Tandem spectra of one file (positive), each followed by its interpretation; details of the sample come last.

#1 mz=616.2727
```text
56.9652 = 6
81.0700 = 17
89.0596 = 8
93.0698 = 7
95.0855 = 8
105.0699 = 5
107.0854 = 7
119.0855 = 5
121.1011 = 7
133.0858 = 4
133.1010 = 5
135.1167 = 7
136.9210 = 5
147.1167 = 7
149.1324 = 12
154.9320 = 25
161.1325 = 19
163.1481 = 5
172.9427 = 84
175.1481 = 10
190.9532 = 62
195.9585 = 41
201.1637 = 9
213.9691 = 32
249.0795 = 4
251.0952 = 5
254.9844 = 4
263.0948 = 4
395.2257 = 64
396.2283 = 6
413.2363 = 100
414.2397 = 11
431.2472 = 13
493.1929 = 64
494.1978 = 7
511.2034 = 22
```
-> Small ions: 163.1481 C12H19+, 161.1325 C12H17+, 149.1324 C11H17+, 147.1167 C11H15+, 135.1167 C10H15+, 121.1011 C9H13+, 107.0854 C8H11+, 105.0699 C8H9+, 95.0855 C7H11+, 93.0698 C7H9+, 89.0596 C4H9O2+, 81.0700 C6H9+. Observed at 294 s.

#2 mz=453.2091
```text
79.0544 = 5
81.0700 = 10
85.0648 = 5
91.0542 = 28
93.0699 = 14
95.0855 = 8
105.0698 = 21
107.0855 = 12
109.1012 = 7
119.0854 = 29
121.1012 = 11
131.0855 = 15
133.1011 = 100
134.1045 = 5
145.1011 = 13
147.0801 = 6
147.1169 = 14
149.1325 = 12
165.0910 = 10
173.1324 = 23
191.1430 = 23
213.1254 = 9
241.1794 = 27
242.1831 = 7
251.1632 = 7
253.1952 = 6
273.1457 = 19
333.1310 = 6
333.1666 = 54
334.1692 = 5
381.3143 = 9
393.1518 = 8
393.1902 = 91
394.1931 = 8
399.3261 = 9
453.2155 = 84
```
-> Neutral losses: C6H12O6 to 273.1457. Small ions: 173.1324 C13H17+, 149.1325 C11H17+, 147.1169 C11H15+, 145.1011 C11H13+, 131.0855 C10H11+, 121.1012 C9H13+, 119.0854 C9H11+, 109.1012 C8H13+, 107.0855 C8H11+, 105.0698 C8H9+, 95.0855 C7H11+, 93.0699 C7H9+, 91.0542 C7H7+, 85.0648 C5H9O+, 81.0700 C6H9+, 79.0544 C6H7+. Formula candidates: C21H34NaO9+, score 0.25. Observed at 294 s.

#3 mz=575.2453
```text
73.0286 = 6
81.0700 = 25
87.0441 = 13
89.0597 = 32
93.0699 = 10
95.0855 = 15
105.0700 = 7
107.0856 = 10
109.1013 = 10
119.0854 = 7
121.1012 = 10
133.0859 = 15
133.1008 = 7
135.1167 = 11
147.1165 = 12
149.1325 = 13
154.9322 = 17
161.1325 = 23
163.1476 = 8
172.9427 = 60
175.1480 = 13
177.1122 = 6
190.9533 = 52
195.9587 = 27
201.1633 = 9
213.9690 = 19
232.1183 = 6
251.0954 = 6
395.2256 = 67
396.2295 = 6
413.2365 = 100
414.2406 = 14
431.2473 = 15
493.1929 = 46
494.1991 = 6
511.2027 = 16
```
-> Small ions: 163.1476 C12H19+, 161.1325 C12H17+, 149.1325 C11H17+, 147.1165 C11H15+, 135.1167 C10H15+, 121.1012 C9H13+, 119.0854 C9H11+, 109.1013 C8H13+, 107.0856 C8H11+, 105.0700 C8H9+, 95.0855 C7H11+, 93.0699 C7H9+, 89.0597 C4H9O2+, 87.0441 C4H7O2+, 81.0700 C6H9+, 73.0286 C3H5O2+. Observed at 294 s.

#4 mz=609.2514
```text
67.0546 = 17 [C5H7+]
71.0495 = 18 [C4H7O+]
73.0286 = 16 [C3H5O2+]
79.0544 = 21 [C6H7+]
81.0699 = 17 [C6H9+]
87.0439 = 23 [C4H7O2+]
89.0597 = 60 [C4H9O2+]
91.0543 = 24 [C7H7+]
93.0700 = 14 [C7H9+]
95.0491 = 23 [C6H7O+]
105.0698 = 35 [C8H9+]
117.0698 = 30 [C9H9+]
119.0858 = 21 [C9H11+]
128.0620 = 18 [C10H8+•]
129.0699 = 36 [C10H9+]
131.0853 = 26 [C10H11+]
133.0859 = 32
141.0696 = 20 [C11H9+]
143.0855 = 100 [C11H11+]
144.0938 = 15 [C11H12+•]
145.1010 = 14 [C11H13+]
147.0804 = 15 [C10H11O+]
157.1009 = 21 [C12H13+]
167.0855 = 16 [C13H11+]
169.1011 = 44 [C13H13+]
181.1015 = 15 [C14H13+]
183.1170 = 15 [C14H15+]
185.1318 = 16 [C14H17+]
227.1431 = 73 [C16H19O+]
287.1625 = 19 [C16H24NaO3+]
309.1450 = 25 [C18H22NaO3+]
369.1682 = 21 [C20H26NaO5+]
429.1885 = 28 [C22H30NaO7+]
489.2079 = 48 [C24H34NaO9+]
549.2299 = 72 [C26H38NaO11+]
609.2527 = 97 [C28H42NaO13+ precursor]
```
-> Ion C28H42NaO13+, likely [M+Na]+ of C28H42O13; structure open. Estimated probability 0.83. Observed at 295 s.

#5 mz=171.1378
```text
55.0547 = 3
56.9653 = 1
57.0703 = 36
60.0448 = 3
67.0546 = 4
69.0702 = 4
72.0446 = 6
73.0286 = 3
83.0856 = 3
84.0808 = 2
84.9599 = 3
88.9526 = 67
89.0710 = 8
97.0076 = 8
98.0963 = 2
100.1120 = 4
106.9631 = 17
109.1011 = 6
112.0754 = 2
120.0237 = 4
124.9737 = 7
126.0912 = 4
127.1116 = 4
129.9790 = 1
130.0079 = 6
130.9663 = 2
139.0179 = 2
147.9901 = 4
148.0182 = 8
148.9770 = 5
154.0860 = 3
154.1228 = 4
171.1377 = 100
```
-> Composition C10H19O2+; not identified further. Observed at 295 s.

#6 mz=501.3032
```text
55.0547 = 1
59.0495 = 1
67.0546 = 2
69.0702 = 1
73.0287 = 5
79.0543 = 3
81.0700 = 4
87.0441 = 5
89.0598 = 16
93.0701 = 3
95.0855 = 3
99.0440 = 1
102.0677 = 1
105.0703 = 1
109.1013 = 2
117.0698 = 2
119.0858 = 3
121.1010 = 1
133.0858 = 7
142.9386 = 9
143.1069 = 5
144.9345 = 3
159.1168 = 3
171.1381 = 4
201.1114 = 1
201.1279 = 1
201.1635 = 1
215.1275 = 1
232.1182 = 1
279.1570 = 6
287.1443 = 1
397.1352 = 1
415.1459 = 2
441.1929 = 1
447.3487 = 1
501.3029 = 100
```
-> Small ions: 171.1381 C10H19O2+, 159.1168 C12H15+, 143.1069 C8H15O2+, 121.1010 C9H13+, 119.0858 C9H11+, 117.0698 C9H9+, 109.1013 C8H13+, 105.0703 C8H9+, 99.0440 C5H7O2+, 95.0855 C7H11+, 93.0701 C7H9+, 89.0598 C4H9O2+, 87.0441 C4H7O2+, 81.0700 C6H9+, 79.0543 C6H7+, 73.0287 C3H5O2+, 69.0702 C5H9+, 67.0546 C5H7+, 59.0495 C3H7O+, 55.0547 C4H7+. Observed at 296 s.

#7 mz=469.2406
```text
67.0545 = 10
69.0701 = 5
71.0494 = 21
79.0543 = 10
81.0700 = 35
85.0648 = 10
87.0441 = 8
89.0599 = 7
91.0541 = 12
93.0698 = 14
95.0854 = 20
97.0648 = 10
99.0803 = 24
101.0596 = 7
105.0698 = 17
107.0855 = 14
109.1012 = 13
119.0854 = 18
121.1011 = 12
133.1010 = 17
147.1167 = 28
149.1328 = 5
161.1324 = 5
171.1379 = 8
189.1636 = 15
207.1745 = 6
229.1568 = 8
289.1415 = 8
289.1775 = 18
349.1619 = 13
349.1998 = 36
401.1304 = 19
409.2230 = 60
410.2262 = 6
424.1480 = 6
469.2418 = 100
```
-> Neutral losses: C6H12O6 to 289.1775. Small ions: 171.1379 C10H19O2+, 161.1324 C12H17+, 149.1328 C11H17+, 147.1167 C11H15+, 121.1011 C9H13+, 119.0854 C9H11+, 109.1012 C8H13+, 107.0855 C8H11+, 105.0698 C8H9+, 101.0596 C5H9O2+, 99.0803 C6H11O+, 97.0648 C6H9O+, 95.0854 C7H11+, 93.0698 C7H9+, 91.0541 C7H7+, 89.0599 C4H9O2+, 87.0441 C4H7O2+, 85.0648 C5H9O+, 81.0700 C6H9+, 79.0543 C6H7+, 71.0494 C4H7O+, 69.0701 C5H9+, 67.0545 C5H7+. Formula candidates: C22H38NaO9+, score 0.19. Observed at 296 s.

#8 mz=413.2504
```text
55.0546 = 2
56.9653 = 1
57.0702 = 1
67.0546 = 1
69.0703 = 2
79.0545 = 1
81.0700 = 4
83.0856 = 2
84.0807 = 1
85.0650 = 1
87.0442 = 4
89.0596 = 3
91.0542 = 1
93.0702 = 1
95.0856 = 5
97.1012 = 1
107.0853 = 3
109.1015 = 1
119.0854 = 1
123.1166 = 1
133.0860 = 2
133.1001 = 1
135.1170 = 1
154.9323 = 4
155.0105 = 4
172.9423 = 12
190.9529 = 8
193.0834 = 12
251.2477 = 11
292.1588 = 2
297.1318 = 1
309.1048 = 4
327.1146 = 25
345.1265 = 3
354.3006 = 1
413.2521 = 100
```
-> Best ion formula, uncertain: C20H38NaO7+. This ion alone may not settle the call. Observed at 296 s.

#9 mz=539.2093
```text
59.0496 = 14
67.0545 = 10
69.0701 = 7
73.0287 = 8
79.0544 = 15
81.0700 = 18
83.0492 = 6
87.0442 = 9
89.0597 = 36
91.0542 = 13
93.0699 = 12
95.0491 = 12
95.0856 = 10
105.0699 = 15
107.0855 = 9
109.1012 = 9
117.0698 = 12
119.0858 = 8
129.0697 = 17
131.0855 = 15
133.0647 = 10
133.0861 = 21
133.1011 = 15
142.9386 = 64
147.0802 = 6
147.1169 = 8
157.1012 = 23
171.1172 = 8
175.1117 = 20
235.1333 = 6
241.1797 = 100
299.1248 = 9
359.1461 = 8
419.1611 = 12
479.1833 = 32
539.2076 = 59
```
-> Small ions: 171.1172 C13H15+, 157.1012 C12H13+, 147.1169 C11H15+, 131.0855 C10H11+, 129.0697 C10H9+, 119.0858 C9H11+, 117.0698 C9H9+, 109.1012 C8H13+, 107.0855 C8H11+, 105.0699 C8H9+, 95.0856 C7H11+, 95.0491 C6H7O+, 93.0699 C7H9+, 91.0542 C7H7+, 89.0597 C4H9O2+, 87.0442 C4H7O2+, 83.0492 C5H7O+, 81.0700 C6H9+, 79.0544 C6H7+, 73.0287 C3H5O2+, 69.0701 C5H9+, 67.0545 C5H7+, 59.0496 C3H7O+. Observed at 296 s.

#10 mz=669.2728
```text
67.0545 = 21 [C5H7+]
79.0543 = 19 [C6H7+]
81.0700 = 15 [C6H9+]
87.0441 = 16 [C4H7O2+]
89.0597 = 40 [C4H9O2+]
91.0542 = 21 [C7H7+]
93.0697 = 13 [C7H9+]
95.0491 = 47 [C6H7O+]
105.0699 = 22 [C8H9+]
107.0855 = 10 [C8H11+]
117.0699 = 19 [C9H9+]
119.0859 = 11 [C9H11+]
129.0699 = 22 [C10H9+]
131.0854 = 18 [C10H11+]
133.0859 = 20
141.0697 = 33 [C11H9+]
143.0856 = 28 [C11H11+]
145.1009 = 11 [C11H13+]
147.0805 = 12 [C10H11O+]
154.0774 = 11 [C12H10+•]
155.0852 = 11 [C12H11+]
157.1012 = 11 [C12H13+]
167.0854 = 15 [C13H11+]
169.1011 = 100 [C13H13+]
177.1129 = 10 [C8H17O4+]
181.1014 = 9 [C14H13+]
185.1329 = 17 [C14H17+]
209.1319 = 10 [C16H17+]
227.1432 = 60 [C16H19O+]
309.1455 = 11 [C18H22NaO3+]
369.1669 = 10 [C20H26NaO5+]
429.1875 = 16 [C22H30NaO7+]
489.2109 = 16 [C24H34NaO9+]
549.2300 = 20 [C26H38NaO11+]
609.2521 = 30 [C28H42NaO13+]
669.2715 = 44 [C30H46NaO15+ precursor]
```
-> Best ion formula, uncertain: C30H46NaO15+. This ion alone may not settle the call. Estimated probability 0.63. Observed at 296 s.

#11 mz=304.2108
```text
55.0547 = 3
57.0340 = 3
67.0546 = 4
79.0544 = 2
81.0700 = 8 [C6H9+]
83.0855 = 4
93.0698 = 3
95.0854 = 7 [C7H11+]
107.0856 = 6 [C8H11+]
109.1012 = 7 [C8H13+]
111.0803 = 2
121.1013 = 4 [C9H13+]
123.1166 = 8 [C9H15+]
125.0960 = 8 [C8H13O+]
146.9966 = 2
149.1326 = 9 [C11H17+]
167.1431 = 100 [C11H19O+]
168.1463 = 5
185.1534 = 7 [C11H21O2+]
227.1642 = 17 [C13H23O3+]
```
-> Ion C15H30NO5+, likely [M+NH4]+ of C15H26O5; structure open. Estimated probability 0.81. Observed at 297 s.

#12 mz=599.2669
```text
57.0340 = 21 [C3H5O+]
67.0545 = 24 [C5H7+]
73.0286 = 21 [C3H5O2+]
79.0543 = 30 [C6H7+]
81.0700 = 46 [C6H9+]
83.0493 = 15 [C5H7O+]
87.0441 = 35 [C4H7O2+]
89.0597 = 100 [C4H9O2+]
91.0541 = 26 [C7H7+]
93.0700 = 30 [C7H9+]
95.0856 = 28 [C7H11+]
105.0699 = 26 [C8H9+]
107.0858 = 21 [C8H11+]
109.0649 = 31 [C7H9O+]
109.1012 = 11 [C8H13+]
117.0548 = 16 [C5H9O3+]
117.0696 = 13 [C9H9+]
119.0856 = 34 [C9H11+]
131.0853 = 14 [C10H11+]
133.0859 = 54
133.1012 = 15
139.0365 = 30 [C5H8NaO3+]
143.0854 = 15 [C11H11+]
145.1007 = 18 [C11H13+]
147.1169 = 16 [C11H15+]
157.1006 = 19 [C12H13+]
159.1170 = 12 [C12H15+]
161.1324 = 13 [C12H17+]
177.1127 = 20 [C8H17O4+]
199.1483 = 24 [C15H19+]
217.1590 = 11 [C15H21O+]
359.1825 = 21 [C19H28NaO5+]
419.2014 = 25
479.2216 = 22
539.2465 = 39 [C25H40NaO11+]
599.2666 = 93 [C27H44NaO13+ precursor]
```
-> Best ion formula, uncertain: C27H44NaO13+. This ion alone may not settle the call. Estimated probability 0.54. Observed at 297 s.

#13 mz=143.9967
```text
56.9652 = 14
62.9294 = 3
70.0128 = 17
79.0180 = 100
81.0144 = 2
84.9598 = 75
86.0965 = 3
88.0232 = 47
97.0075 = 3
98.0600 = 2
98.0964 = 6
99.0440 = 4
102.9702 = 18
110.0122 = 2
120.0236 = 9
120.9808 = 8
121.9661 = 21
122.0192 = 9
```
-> Small ions: 79.0180 C5H3O+. Observed at 297 s.

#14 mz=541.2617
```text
59.0496 = 4
67.0546 = 7 [C5H7+]
71.0494 = 6 [C4H7O+]
79.0545 = 5 [C6H7+]
81.0700 = 9 [C6H9+]
85.0649 = 20 [C5H9O+]
87.0441 = 4
89.0597 = 16 [C4H9O2+]
91.0542 = 5 [C7H7+]
93.0699 = 8 [C7H9+]
95.0855 = 12 [C7H11+]
97.0647 = 4 [C6H9O+]
105.0701 = 5 [C8H9+]
107.0855 = 5 [C8H11+]
109.1014 = 4 [C8H13+]
111.0805 = 4
117.0697 = 5 [C9H9+]
119.0856 = 7 [C9H11+]
121.1011 = 6 [C9H13+]
131.0856 = 8 [C10H11+]
133.0859 = 8
133.1009 = 5
135.1168 = 4 [C10H15+]
142.9386 = 24
145.1012 = 10 [C11H13+]
147.1172 = 3
159.1168 = 10 [C12H15+]
201.1638 = 4
219.1746 = 7 [C15H23O+]
241.1797 = 100 [C14H25O3+]
242.1833 = 21
301.1775 = 5
361.1978 = 6
421.2188 = 7
481.2427 = 15 [C25H37O9+]
541.2610 = 24 [C27H41O11+ precursor]
```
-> Best ion formula, uncertain: C27H41O11+. This scan alone may not settle the call. Estimated probability 0.67. Observed at 297 s.

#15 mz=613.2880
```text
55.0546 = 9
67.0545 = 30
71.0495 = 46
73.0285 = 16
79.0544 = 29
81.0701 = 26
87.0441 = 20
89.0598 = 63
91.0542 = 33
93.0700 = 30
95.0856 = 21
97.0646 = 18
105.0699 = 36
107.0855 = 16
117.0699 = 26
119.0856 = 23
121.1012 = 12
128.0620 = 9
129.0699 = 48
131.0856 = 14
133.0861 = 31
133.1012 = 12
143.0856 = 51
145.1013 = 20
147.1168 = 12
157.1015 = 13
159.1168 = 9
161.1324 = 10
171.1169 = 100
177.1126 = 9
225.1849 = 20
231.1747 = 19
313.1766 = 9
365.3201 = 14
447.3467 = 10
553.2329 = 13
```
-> Small ions: 171.1169 C13H15+, 161.1324 C12H17+, 159.1168 C12H15+, 157.1015 C12H13+, 147.1168 C11H15+, 145.1013 C11H13+, 143.0856 C11H11+, 131.0856 C10H11+, 129.0699 C10H9+, 121.1012 C9H13+, 119.0856 C9H11+, 117.0699 C9H9+, 107.0855 C8H11+, 105.0699 C8H9+, 97.0646 C6H9O+, 95.0856 C7H11+, 93.0700 C7H9+, 91.0542 C7H7+, 89.0598 C4H9O2+, 87.0441 C4H7O2+, 81.0701 C6H9+, 79.0544 C6H7+, 73.0285 C3H5O2+, 71.0495 C4H7O+, 67.0545 C5H7+, 55.0546 C4H7+. Observed at 298 s.

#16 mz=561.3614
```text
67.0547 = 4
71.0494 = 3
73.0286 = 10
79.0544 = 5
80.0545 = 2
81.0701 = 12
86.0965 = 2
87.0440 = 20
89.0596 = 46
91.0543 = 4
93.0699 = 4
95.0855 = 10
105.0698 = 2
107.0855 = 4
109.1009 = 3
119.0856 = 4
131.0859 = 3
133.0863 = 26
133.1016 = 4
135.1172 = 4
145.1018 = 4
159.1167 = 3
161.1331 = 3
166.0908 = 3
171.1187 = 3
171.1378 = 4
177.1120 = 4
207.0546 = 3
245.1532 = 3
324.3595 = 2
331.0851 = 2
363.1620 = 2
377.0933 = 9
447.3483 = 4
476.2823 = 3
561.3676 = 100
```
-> Small ions: 161.1331 C12H17+, 159.1167 C12H15+, 145.1018 C11H13+, 135.1172 C10H15+, 131.0859 C10H11+, 119.0856 C9H11+, 109.1009 C8H13+, 107.0855 C8H11+, 105.0698 C8H9+, 95.0855 C7H11+, 93.0699 C7H9+, 91.0543 C7H7+, 89.0596 C4H9O2+, 87.0440 C4H7O2+, 86.0965 C5H12N+, 81.0701 C6H9+, 79.0544 C6H7+, 73.0286 C3H5O2+, 71.0494 C4H7O+, 67.0547 C5H7+. Formula candidates: C29H53O10+, score 0.34. Observed at 298 s.

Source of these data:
Organism or sample type: Homo sapiens
Acquired on: Q Exactive
Study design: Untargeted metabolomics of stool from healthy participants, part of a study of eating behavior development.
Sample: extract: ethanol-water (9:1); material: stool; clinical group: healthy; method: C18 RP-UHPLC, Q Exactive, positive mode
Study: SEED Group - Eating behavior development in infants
Keywords: Metabolomics
